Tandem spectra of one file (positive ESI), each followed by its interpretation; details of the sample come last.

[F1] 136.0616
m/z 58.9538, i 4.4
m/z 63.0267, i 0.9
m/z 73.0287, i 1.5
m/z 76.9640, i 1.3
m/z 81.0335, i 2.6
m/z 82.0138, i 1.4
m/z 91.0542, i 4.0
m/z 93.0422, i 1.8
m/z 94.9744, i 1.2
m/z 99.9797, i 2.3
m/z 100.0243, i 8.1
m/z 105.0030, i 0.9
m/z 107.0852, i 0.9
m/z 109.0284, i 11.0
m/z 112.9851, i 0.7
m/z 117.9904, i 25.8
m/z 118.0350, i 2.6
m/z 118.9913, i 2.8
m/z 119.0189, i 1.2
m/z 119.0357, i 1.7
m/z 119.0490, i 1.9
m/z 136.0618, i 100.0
The ion is C5H6N5+. RT = 0.4 min

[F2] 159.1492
m/z 58.9537, i 3.5
m/z 59.0495, i 3.4
m/z 64.0161, i 3.2
m/z 72.0446, i 4.3, label C3H6NO+ (loss of C5H13N)
m/z 74.0602, i 5.8, label C3H8NO+ (loss of C5H11N)
m/z 86.0601, i 13.7, label C4H8NO+ (loss of C4H11N)
m/z 99.9798, i 7.3
m/z 101.0597, i 28.9
m/z 114.0403, i 1.0
m/z 114.0913, i 100.0, label C6H12NO+ (loss of C2H7N)
m/z 115.0947, i 3.6
m/z 117.9904, i 39.2
m/z 118.9913, i 4.6
m/z 128.0190, i 2.2
m/z 131.0556, i 1.1
m/z 132.0504, i 9.7
m/z 136.0010, i 24.9
m/z 137.0021, i 3.8
m/z 141.0069, i 1.1
m/z 142.0349, i 1.2
m/z 150.0609, i 2.5
m/z 159.1489, i 6.9, label precursor
Likely formula C8H18N2O ([M+H]+, ion C8H19N2O+). Estimated probability 0.89. RT = 0.4 min

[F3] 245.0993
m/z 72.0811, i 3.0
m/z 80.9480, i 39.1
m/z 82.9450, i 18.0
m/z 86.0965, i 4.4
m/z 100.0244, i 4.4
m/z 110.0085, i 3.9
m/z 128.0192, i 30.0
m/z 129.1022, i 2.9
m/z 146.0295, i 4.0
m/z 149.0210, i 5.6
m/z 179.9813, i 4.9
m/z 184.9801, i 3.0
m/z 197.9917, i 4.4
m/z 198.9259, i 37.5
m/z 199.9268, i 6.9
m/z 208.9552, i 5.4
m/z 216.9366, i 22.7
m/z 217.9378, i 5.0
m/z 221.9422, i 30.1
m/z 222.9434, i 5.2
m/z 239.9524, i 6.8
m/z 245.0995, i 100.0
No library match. No formula scored well. By mass alone: 129.1022 C6H13N2O+, 86.0965 C5H12N+, 72.0811 C4H10N+. RT = 0.4 min

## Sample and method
Source given for the study: environmental samples
Acquired on: Q Exactive
Preparation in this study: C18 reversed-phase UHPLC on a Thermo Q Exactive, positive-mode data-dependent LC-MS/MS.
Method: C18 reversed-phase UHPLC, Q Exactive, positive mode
Dataset: EMP 500 Metabolomics
